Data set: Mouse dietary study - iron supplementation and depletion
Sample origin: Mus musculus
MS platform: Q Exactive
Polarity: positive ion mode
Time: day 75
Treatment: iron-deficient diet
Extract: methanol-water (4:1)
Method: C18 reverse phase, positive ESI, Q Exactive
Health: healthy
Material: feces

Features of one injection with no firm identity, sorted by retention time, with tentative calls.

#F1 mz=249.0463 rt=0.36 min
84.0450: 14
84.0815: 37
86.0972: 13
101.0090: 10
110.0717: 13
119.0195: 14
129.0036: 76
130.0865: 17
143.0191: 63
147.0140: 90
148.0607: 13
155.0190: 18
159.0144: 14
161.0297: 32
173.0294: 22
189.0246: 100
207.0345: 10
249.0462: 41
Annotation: Losses from the precursor: C2H4O2 to 189.0246. Formula: undetermined. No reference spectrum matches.

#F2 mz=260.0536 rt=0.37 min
84.0450: 6 C4H6NO+ loss of C2H9O7P
84.0814: 69 C5H10N+ loss of CH5O8P
86.0971: 82 C5H12N+ loss of CH3O8P
100.0762: 6 C5H10NO+ loss of CH5O7P
101.1078: 4
129.1026: 74
130.0502: 19 C5H8NO3+ loss of CH7O5P
130.0865: 67 C6H12NO2+ loss of H3O6P
143.1181: 7
144.1021: 8
147.0766: 32
147.1130: 100
171.1129: 4
171.1491: 4
232.0607: 9
242.1865: 10
243.1707: 6
260.0529: 37 C6H15NO8P+ precursor
Annotation: Best ion formula, uncertain: C6H15NO8P+. This spectrum alone may not be enough to confirm it. Confidence 0.55.
Possible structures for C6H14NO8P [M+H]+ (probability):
- glycero-3-phosphoserine, NC(COP(=O)(O)OCC(O)CO)C(=O)O, p=39%
- not listed, p=61%

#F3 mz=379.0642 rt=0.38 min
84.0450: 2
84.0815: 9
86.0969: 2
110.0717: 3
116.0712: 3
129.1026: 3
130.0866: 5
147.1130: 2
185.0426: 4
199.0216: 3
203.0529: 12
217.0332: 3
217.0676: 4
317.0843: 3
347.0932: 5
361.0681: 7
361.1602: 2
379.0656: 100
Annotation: Fragments with one fitting formula: 147.1130 C6H15N2O2+, 130.0866 C6H12NO2+, 129.1026 C6H13N2O+, 116.0712 C5H10NO2+, 110.0717 C5H8N3+, 86.0969 C5H12N+, 84.0815 C5H10N+, 84.0450 C4H6NO+. Often a marker: 110.0717 (histidine immonium), 86.0969 (leucine or isoleucine immonium), 84.0815 (lysine or pipecolate immonium); isomers are possible. Formula: undetermined. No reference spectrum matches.

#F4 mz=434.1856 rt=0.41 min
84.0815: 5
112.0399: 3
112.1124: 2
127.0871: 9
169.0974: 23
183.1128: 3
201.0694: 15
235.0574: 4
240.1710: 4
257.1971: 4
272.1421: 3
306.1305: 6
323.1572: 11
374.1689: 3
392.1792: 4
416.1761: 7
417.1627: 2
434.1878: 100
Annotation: Losses from the precursor: H2O to 416.1761. Fragments with one fitting formula: 127.0871 C6H11N2O+, 112.1124 C7H14N+, 112.0399 C5H6NO2+, 84.0815 C5H10N+. Often a marker: 84.0815 (lysine or pipecolate immonium); isomers are possible. Tentative formulas, best first: C20H28N5O4S+, score 0.35. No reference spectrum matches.

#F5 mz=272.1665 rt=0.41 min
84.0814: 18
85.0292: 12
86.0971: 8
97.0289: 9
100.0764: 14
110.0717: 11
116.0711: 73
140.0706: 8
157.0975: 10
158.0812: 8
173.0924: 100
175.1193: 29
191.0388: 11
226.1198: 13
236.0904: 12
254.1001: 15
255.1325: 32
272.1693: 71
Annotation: Fragments with one fitting formula: 116.0711 C5H10NO2+, 100.0764 C5H10NO+, 97.0289 C5H5O2+, 86.0971 C5H12N+, 85.0292 C4H5O2+, 84.0814 C5H10N+. Often a marker: 84.0814 (lysine or pipecolate immonium); isomers are possible. Formula: undetermined. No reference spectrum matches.

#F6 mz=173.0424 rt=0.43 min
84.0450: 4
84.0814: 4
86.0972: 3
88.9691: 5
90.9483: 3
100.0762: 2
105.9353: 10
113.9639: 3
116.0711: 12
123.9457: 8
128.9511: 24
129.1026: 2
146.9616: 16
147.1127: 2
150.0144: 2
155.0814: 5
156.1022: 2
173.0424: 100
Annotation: Formula: undetermined. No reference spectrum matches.

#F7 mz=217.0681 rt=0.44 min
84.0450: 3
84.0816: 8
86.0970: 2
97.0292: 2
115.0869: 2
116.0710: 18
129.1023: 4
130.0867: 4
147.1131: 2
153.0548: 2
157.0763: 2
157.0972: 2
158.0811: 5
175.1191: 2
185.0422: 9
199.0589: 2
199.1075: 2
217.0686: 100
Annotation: Losses from the precursor: H2O to 199.0589, CH4O to 185.0422. Fragments with one fitting formula: 157.0763 C10H9N2+. Formula: undetermined. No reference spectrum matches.

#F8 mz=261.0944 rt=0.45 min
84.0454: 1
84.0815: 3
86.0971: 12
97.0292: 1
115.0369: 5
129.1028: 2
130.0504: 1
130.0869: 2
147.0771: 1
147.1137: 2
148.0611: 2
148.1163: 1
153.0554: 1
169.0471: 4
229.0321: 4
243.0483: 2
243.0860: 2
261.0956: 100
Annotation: Losses from the precursor: C6H10O4 to 115.0369. Fragments with one fitting formula: 129.1028 C6H13N2O+, 97.0292 C5H5O2+. Formula: undetermined. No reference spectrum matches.

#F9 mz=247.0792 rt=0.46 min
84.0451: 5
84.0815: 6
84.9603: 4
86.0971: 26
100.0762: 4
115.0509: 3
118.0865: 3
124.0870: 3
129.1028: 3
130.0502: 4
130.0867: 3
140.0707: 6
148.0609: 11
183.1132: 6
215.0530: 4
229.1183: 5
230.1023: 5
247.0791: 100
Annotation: Losses from the precursor: CH4O to 215.0530. Fragments with one fitting formula: 130.0502 C5H8NO3+, 124.0870 C6H10N3+, 115.0509 C4H7N2O2+, 100.0762 C5H10NO+, 84.0815 C5H10N+, 84.0451 C4H6NO+. Often a marker: 84.0815 (lysine or pipecolate immonium), 84.0451 (glutamate or glutamine fragment); isomers are possible. Formula: undetermined. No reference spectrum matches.

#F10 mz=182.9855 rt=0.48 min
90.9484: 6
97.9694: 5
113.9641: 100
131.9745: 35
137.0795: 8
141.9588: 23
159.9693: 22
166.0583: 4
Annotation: Reads as inorganic or metal-containing ion. Confidence 0.80.

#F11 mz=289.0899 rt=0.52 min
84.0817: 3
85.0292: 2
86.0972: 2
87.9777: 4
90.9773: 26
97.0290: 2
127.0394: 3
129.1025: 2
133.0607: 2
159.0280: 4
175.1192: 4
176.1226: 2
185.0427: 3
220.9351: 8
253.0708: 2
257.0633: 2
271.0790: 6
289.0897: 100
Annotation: Losses from the precursor: H2O to 271.0790. Fragments with one fitting formula: 127.0394 C6H7O3+, 97.0290 C5H5O2+, 86.0972 C5H12N+, 85.0292 C4H5O2+, 84.0817 C5H10N+. Formula: undetermined. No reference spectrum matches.

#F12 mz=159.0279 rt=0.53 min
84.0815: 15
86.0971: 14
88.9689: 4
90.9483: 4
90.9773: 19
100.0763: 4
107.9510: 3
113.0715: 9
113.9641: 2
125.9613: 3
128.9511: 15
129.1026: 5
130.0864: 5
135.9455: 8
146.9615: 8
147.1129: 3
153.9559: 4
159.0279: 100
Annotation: Reads as inorganic or metal-containing ion. Confidence 0.80.

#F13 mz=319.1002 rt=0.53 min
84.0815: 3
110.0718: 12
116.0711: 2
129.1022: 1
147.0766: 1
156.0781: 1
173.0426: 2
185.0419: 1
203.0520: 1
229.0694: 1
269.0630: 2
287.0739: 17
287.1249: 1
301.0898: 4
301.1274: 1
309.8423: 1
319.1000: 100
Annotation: Losses from the precursor: H2O to 301.0898, CH4O to 287.0739, C6H10O4 to 173.0426. Fragments with one fitting formula: 147.0766 C5H11N2O3+, 116.0711 C5H10NO2+, 110.0718 C5H8N3+, 84.0815 C5H10N+. Often a marker: 110.0718 (histidine immonium), 84.0815 (lysine or pipecolate immonium); isomers are possible. Tentative formulas, best first: C9H15N6O7+, score 0.30. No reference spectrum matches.

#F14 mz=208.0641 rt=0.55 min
84.9604: 6
87.0269: 4 C4H7S+ loss of C3H7NO4
88.0400: 23 C3H6NO2+ loss of C4H8O2S
114.0554: 85 C5H8NO2+ loss of C2H6O2S
133.0321: 44 C5H9O2S+ loss of C2H5NO2
162.0585: 100 C6H12NO2S+ loss of CH2O2
162.0944: 3
208.0640: 12 C7H14NO4S+ precursor
Annotation: [M+H]+ of C7H13NO4S; best candidate, uncertain: 2-(carboxymethylamino)-4-methylsulfanylbutanoic acid, CSCCC(NCC(=O)O)C(=O)O. Class: Carboxylic acids and derivatives. Confidence 0.61.
Possible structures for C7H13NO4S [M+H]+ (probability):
- 2-(carboxymethylamino)-4-methylsulfanylbutanoic acid, CSCCC(NCC(=O)O)C(=O)O, p=61%
- not listed, p=39%

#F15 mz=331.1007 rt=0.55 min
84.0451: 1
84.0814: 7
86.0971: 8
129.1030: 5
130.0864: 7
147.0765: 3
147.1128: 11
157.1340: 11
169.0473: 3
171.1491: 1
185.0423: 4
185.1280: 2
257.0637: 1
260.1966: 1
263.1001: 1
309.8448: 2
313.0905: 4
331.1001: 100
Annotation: Losses from the precursor: H2O to 313.0905, C6H10O4 to 185.0423, C6H10O5 to 169.0473. Fragments with one fitting formula: 147.1128 C6H15N2O2+, 147.0765 C5H11N2O3+, 130.0864 C6H12NO2+, 129.1030 C6H13N2O+, 86.0971 C5H12N+, 84.0814 C5H10N+, 84.0451 C4H6NO+. Often a marker: 86.0971 (leucine or isoleucine immonium), 84.0814 (lysine or pipecolate immonium); isomers are possible. Formula: undetermined. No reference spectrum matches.

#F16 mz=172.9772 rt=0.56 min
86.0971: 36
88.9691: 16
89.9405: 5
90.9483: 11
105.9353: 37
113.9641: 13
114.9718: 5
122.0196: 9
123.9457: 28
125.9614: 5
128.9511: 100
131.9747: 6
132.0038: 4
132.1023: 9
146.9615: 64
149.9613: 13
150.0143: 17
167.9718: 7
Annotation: Reads as inorganic or metal-containing ion. Confidence 0.80.

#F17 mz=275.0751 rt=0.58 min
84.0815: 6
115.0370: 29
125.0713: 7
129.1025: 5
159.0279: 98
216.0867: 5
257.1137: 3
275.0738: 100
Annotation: Fragments with one fitting formula: 125.0713 C6H9N2O+, 84.0815 C5H10N+. Tentative formulas, best first: C10H12N4NaO4+, score 0.08. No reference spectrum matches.

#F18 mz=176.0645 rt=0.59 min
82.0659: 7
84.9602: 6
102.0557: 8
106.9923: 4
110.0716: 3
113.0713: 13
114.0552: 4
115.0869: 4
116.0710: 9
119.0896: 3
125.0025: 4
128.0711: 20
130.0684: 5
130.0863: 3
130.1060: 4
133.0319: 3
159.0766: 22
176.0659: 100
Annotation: Formula: undetermined. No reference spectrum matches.

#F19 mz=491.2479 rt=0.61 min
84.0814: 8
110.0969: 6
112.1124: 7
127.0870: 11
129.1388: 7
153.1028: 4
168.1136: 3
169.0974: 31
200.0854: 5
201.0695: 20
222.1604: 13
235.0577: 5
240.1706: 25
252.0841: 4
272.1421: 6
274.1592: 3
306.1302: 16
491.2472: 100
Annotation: Fragments with one fitting formula: 168.1136 C8H14N3O+, 153.1028 C8H13N2O+, 129.1388 C7H17N2+, 127.0870 C6H11N2O+, 112.1124 C7H14N+, 110.0969 C7H12N+, 84.0814 C5H10N+. Often a marker: 84.0814 (lysine or pipecolate immonium); isomers are possible. Formula: undetermined. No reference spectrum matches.

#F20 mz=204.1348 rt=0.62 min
84.0452: 5 C4H6NO+ loss of C4H12N2O2
84.0814: 4 C5H10N+ loss of C3H8N2O3
86.0971: 7 C5H12N+ loss of C3H6N2O3
87.1004: 6
88.0764: 3 C4H10NO+ loss of C4H8N2O2
99.0448: 2 C5H7O2+ loss of C3H11N3O
116.0709: 2 C5H10NO2+ loss of C3H8N2O
117.0551: 6 C5H9O3+ loss of C3H9N3
126.0551: 6 C6H8NO2+ loss of C2H10N2O
129.1026: 2 C6H13N2O+ loss of C2H5NO2
134.0813: 26 C5H12NO3+ loss of C3H6N2
138.0552: 7
144.0656: 3 C6H10NO3+ loss of C2H8N2
158.1290: 39 C7H16N3O+ loss of CH2O2
168.0655: 2
173.0919: 3 C7H13N2O3+ loss of CH5N
186.0769: 5
204.1346: 100 C8H18N3O3+ precursor
Annotation: C8H18N3O3+; most likely C8H17N3O3 as [M+H]+. No structure assigned. Confidence 0.71.

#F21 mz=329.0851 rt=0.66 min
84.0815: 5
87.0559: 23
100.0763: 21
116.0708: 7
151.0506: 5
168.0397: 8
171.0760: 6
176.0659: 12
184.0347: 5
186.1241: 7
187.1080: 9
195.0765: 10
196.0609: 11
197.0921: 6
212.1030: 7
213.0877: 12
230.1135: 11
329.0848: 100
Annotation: Fragments with one fitting formula: 116.0708 C5H10NO2+, 100.0763 C5H10NO+, 87.0559 C3H7N2O+, 84.0815 C5H10N+. Often a marker: 84.0815 (lysine or pipecolate immonium); isomers are possible. Formula: undetermined. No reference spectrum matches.

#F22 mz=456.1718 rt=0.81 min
148.1333: 2 C7H18NO2+
220.1058: 1 C9H15N3NaO2+
248.1369: 1
261.1691: 1 C12H22N4NaO+ loss of C5H9NO3S2
262.1528: 1
279.1793: 12 C12H24N4NaO2+ loss of C5H7NO2S2
303.1795: 2 C14H24N4NaO2+ loss of C3H7NO2S2
309.7910: 1
309.8223: 1
311.1497: 1
313.1687: 2 C12H26N4NaO2S+ loss of C5H5NO2S
345.1402: 3 C12H26N4NaO2S2+ loss of C5H5NO2
360.2013: 1 C16H27N5NaO3+ loss of CH4OS2
372.2018: 2
388.1618: 1
390.2115: 12 C17H29N5NaO4+ loss of H2S2
438.1599: 2 C17H29N5NaO3S2+ loss of H2O
456.1714: 100 C17H31N5NaO4S2+ precursor
Annotation: C17H31N5NaO4S2+; most likely C17H31N5O4S2 as [M+Na]+. No structure assigned. Another ion of the same compound would help confirm this. Confidence 0.80.

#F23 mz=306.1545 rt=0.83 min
84.0815: 13 C5H10N+
111.0444: 15 C6H7O2+ loss of C7H17NO5
113.0237: 5 C5H5O3+ loss of C8H19NO4
129.1023: 9
130.0865: 7 C6H12NO2+ loss of C7H12O5
139.0028: 7
155.0337: 11 C7H7O4+ loss of C6H17NO3
157.0136: 7 C6H5O5+ loss of C7H19NO2
157.0497: 10 C7H9O4+ loss of C6H15NO3
173.1287: 7
174.0389: 6
183.0293: 25
185.0450: 8
185.0813: 9 C9H13O4+ loss of C4H11NO3
201.0763: 7 C9H13O5+ loss of C4H11NO2
229.0710: 66 C10H13O6+ loss of C3H11NO
260.1493: 5 C12H22NO5+ loss of CH2O2
306.1544: 100 C13H24NO7+ precursor
Annotation: Best ion formula, uncertain: C13H24NO7+. Confidence 0.81.

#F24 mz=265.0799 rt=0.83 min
84.0814: 6 C5H10N+ loss of C5H4NNaO5
86.0971: 5 C5H12N+ loss of C5H2NNaO5
104.0466: 4 C5H7NNa+ loss of C5H7NO5
104.0536: 5
122.0717: 36
128.1376: 4
139.0369: 6 C5H8NaO3+ loss of C5H6N2O2
144.0475: 8
149.0325: 78 C5H6N2NaO2+ loss of C5H8O3
265.0801: 100 C10H14N2NaO5+ precursor
Annotation: [M+Na]+ of C10H14N2O5, probably Thymidine, Cc1cn(C2CC(O)C(CO)O2)c(=O)[nH]c1=O. Class: Pyrimidine nucleosides. Confidence 0.75.
Possible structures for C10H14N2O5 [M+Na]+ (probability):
- Thymidine, Cc1cn(C2CC(O)C(CO)O2)c(=O)[nH]c1=O, p=75%
- not listed, p=25%

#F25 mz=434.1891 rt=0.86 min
112.0397: 3 C5H6NO2+
112.1125: 3 C7H14N+
127.0869: 7 C6H11N2O+
159.0592: 3 C6H11N2OS+
169.0973: 22 C8H13N2O2+
183.1127: 3 C9H15N2O2+
201.0694: 15 C8H13N2O2S+
235.0577: 3
240.1704: 4 C12H22N3O2+ loss of C5H10N2O2S2
257.1978: 3 C12H25N4O2+ loss of C5H7NO2S2
272.1437: 3 C12H22N3O2S+ loss of C5H10N2O2S
306.1297: 4
323.1574: 10 C12H27N4O2S2+ loss of C5H5NO2
374.1696: 3 C15H28N5O2S2+ loss of C2H4O2
375.1541: 2
392.1786: 5 C15H30N5O3S2+ loss of C2H2O
416.1786: 7 C17H30N5O3S2+ loss of H2O
434.1892: 100 C17H32N5O4S2+ precursor
Annotation: C17H32N5O4S2+; most likely C17H31N5O4S2 as [M+H]+. No structure assigned. A better scan would help confirm this. Confidence 0.79.
